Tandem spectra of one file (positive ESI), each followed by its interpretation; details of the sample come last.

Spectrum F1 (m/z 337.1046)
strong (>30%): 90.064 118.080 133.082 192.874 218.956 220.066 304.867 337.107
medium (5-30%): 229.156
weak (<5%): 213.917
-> Composition C18H18NaO5+; not identified further. This ion alone may not settle the call. Some main peaks are unassigned, so the spectrum may be mixed. Retention 1.2 min.

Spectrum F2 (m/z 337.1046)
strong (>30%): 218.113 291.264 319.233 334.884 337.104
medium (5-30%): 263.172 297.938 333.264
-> Best ion formula, uncertain: C18H18NaO5+. This ion alone may not settle the call. Some main peaks are unassigned, so the spectrum may be mixed. Retention 1.2 min.

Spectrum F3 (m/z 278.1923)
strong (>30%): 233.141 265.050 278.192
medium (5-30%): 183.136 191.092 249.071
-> Best ion formula, uncertain: C20H24N+. This scan alone may not settle the call. Retention 1.2 min.

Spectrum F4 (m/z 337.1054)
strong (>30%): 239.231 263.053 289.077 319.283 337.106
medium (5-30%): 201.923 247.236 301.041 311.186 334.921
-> Best ion formula, uncertain: C18H18NaO5+. This ion alone may not settle the call. Some main peaks are unassigned, so the spectrum may be mixed. Retention 1.3 min.

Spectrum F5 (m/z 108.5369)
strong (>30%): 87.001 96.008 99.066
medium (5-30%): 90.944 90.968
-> Likely inorganic or metal-containing ion. This scan alone may not settle the call. Retention 1.3 min.

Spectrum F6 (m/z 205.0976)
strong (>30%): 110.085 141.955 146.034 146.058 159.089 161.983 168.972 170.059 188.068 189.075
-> Composition C11H13N2O2+; not identified further. Retention 1.3 min.

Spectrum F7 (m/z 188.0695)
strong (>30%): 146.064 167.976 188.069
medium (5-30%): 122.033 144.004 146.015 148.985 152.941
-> Composition C11H10NO2+; not identified further. This scan alone may not settle the call. Some main peaks are unassigned, so the spectrum may be mixed. Retention 1.3 min.

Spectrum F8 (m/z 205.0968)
strong (>30%): 188.071 [C11H10NO2+]
medium (5-30%): 85.028 [C4H5O2+] 143.066 146.060 [C9H8NO+] 156.878 159.090 188.116 189.075 192.968 205.097 [C11H13N2O2+ (precursor)]
-> [M+H]+ of C11H12N2O2, probably Tryptophan, NC(Cc1c[nH]c2ccccc12)C(=O)O. Class: Indoles and derivatives. This scan alone may not settle the call. Retention 1.4 min.
Ranked candidates for C11H12N2O2 [M+H]+: 0.87 Tryptophan, NC(Cc1c[nH]c2ccccc12)C(=O)O; 0.13 something else

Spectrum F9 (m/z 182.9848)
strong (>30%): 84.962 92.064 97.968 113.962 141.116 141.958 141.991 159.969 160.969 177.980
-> Likely inorganic or metal-containing ion. This scan alone may not settle the call. Retention 1.4 min.

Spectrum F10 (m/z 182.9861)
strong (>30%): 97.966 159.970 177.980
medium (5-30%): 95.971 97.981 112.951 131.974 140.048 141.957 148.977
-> Likely inorganic or metal-containing ion. Retention 1.4 min.

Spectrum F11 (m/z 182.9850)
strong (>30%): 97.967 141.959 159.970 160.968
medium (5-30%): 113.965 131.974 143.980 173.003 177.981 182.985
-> Likely inorganic or metal-containing ion. Retention 1.4 min.

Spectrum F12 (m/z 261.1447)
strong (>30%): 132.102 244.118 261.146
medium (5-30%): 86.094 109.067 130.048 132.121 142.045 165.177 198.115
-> Tentatively gamma-Glutamylleucine, CC(C)CC(NC(=O)CCC(N)C(=O)O)C(=O)O or a related isomer (C11H20N2O5, [M+H]+). Retention 1.5 min.

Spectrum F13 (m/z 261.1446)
strong (>30%): 132.102 [C6H14NO2+] 261.145 [C11H21N2O5+ (precursor)]
medium (5-30%): 86.096 [C5H12N+] 130.048 131.051 170.116 180.015 198.113 [C10H16NO3+] 199.118 244.118 [C11H18NO5+]
-> Tentatively gamma-Glutamylleucine, CC(C)CC(NC(=O)CCC(N)C(=O)O)C(=O)O or a related isomer (C11H20N2O5, [M+H]+). Class: Carboxylic acids and derivatives. Retention 1.5 min.
Ranked candidates for C11H20N2O5 [M+H]+: 0.63 gamma-Glutamylleucine, CC(C)CC(NC(=O)CCC(N)C(=O)O)C(=O)O; 0.09 gamma-Glu-Ile, CCC(C)C(NC(=O)CCC(N)C(=O)O)C(=O)O; 0.28 something else

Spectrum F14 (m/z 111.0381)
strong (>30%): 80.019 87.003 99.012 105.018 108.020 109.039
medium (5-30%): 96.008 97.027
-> Unknown. Retention 1.6 min.

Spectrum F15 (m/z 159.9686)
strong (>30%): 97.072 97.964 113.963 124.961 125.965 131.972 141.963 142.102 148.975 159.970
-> Best ion formula, uncertain: C4H2NO4S+. This scan alone may not settle the call. Some main peaks are unassigned, so the spectrum may be mixed. Retention 1.8 min.

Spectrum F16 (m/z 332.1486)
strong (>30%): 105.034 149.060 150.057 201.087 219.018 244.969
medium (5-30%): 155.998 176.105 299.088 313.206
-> Best ion formula, uncertain: C18H22NO5+. This scan alone may not settle the call. Retention 1.8 min.

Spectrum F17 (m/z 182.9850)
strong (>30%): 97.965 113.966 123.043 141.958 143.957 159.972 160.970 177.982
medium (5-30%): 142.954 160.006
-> Likely inorganic or metal-containing ion. This scan alone may not settle the call. Retention 1.8 min.

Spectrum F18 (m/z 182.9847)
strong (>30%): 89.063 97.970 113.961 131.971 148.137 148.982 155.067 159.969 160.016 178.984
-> Likely inorganic or metal-containing ion. This scan alone may not settle the call. Retention 2.0 min.

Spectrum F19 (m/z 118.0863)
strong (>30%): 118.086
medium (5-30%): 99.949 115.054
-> Best ion formula, uncertain: C5H12NO2+. This scan alone may not settle the call. Retention 2.0 min.

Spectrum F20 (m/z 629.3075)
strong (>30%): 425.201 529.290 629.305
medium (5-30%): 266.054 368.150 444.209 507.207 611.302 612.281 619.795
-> Precursor loses NH3 to 612.281. Ranked ion formulas (unconfirmed): C30H49N2O10S+, score 0.10. Retention 2.0 min.

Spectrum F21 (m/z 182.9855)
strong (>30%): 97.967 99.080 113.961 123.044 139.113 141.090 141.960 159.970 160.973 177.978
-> Likely inorganic or metal-containing ion. This scan alone may not settle the call. Retention 2.2 min.

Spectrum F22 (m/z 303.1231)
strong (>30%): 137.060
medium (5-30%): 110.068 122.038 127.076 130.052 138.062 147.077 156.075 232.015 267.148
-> Best ion formula, uncertain: C17H19O5+. Some main peaks are unassigned, so the spectrum may be mixed. Retention 2.3 min.

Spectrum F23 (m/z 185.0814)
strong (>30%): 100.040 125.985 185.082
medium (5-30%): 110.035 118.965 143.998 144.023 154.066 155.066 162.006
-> Best ion formula, uncertain: C9H13O4+. This scan alone may not settle the call. Some main peaks are unassigned, so the spectrum may be mixed. Retention 2.3 min.

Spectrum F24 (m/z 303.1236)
strong (>30%): 137.060 [C8H9O2+]
medium (5-30%): 96.072 113.060 [C6H9O2+] 138.067 159.077 173.095 [C12H13O+] 199.169 241.081 258.089 290.091
-> Best ion formula, uncertain: C17H19O5+. This scan alone may not settle the call. Retention 2.3 min.

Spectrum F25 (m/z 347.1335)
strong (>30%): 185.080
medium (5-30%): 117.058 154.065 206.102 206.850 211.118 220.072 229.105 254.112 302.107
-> Best ion formula, uncertain: C15H23O9+. Retention 2.3 min.

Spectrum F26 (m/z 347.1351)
strong (>30%): 185.081 [C9H13O4+]
medium (5-30%): 86.100 107.049 [C7H7O+] 110.041 153.052 154.065 186.082 187.106 273.104 294.111
-> Best ion formula, uncertain: C15H23O9+. Retention 2.3 min.
Ranked candidates for C15H22O9 [M+H]+: 0.17 COc1cc(COC2OC(CO)C(O)C(O)C2O)cc(OC)c1O; 0.83 something else

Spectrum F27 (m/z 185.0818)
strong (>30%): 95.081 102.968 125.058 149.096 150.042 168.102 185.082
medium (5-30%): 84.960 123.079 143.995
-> Best ion formula, uncertain: C9H13O4+. This scan alone may not settle the call. Some main peaks are unassigned, so the spectrum may be mixed. Retention 2.4 min.

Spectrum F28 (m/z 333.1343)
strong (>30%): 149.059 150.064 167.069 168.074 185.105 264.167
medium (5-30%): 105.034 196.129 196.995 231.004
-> Best ion formula, uncertain: C18H21O6+. This scan alone may not settle the call. Some main peaks are unassigned, so the spectrum may be mixed. Retention 2.4 min.

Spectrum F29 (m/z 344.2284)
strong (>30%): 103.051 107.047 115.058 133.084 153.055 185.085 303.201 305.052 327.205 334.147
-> Composition C14H34NO8+; not identified further. This scan alone may not settle the call. Some main peaks are unassigned, so the spectrum may be mixed. Retention 2.4 min.

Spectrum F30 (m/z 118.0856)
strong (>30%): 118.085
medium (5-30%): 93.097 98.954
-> Composition C5H12NO2+; not identified further. This scan alone may not settle the call. Retention 2.5 min.

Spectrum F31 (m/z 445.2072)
strong (>30%): 265.145 [C15H21O4+]
medium (5-30%): 187.109 193.086 [C11H13O3+] 199.110 [C14H15O+] 217.125 235.133 [C14H19O3+] 247.135 248.139 266.145 278.037
-> Tentatively dihydrophaseic acid 4-O-glucoside, CC(C=CC1(O)C2(C)COC1(C)CC(OC1OC(CO)C(O)C(O)C1O)C2)=CC(=O)O or a related isomer (C21H32O10, [M+H]+). Class: Prenol lipids. Retention 2.6 min.
Ranked candidates for C21H32O10 [M+H]+: 0.66 dihydrophaseic acid 4-O-glucoside, CC(C=CC1(O)C2(C)COC1(C)CC(OC1OC(CO)C(O)C(O)C1O)C2)=CC(=O)O; 0.09 CC1C2(OC3OC(CO)C(O)C(O)C3O)CC34CC(=O)OC3(CC(O)C4C)C1(C)CO2; 0.25 something else

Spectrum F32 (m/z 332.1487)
strong (>30%): 149.060 [C9H9O2+]
medium (5-30%): 151.071 153.091 [C9H13O2+] 181.054 193.039 209.115 [C12H17O3+] 213.110 256.056 284.890 315.126
-> Best ion formula, uncertain: C18H22NO5+. This scan alone may not settle the call. Retention 2.6 min.

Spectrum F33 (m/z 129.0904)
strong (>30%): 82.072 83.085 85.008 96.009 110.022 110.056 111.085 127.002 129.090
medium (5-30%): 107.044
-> Composition C7H13O2+; not identified further. This scan alone may not settle the call. Some main peaks are unassigned, so the spectrum may be mixed. Retention 2.6 min.

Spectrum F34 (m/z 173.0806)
strong (>30%): 95.049 [C6H7O+] 114.092 127.075 [C7H11O2+] 155.070 [C8H11O3+] 162.049 173.081 [C8H13O4+ (precursor)]
-> Ion C8H13O4+, likely [M+H]+ of C8H12O4; structure open. Retention 2.7 min.

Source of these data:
Sample origin: Homo sapiens
Acquired on: maXis
This injection: method: C18 positive ESI, maXis Q-TOF; time: week 9; clinical group: healthy; material: skin swab, Armpit; treatment: personal products resumed
Project: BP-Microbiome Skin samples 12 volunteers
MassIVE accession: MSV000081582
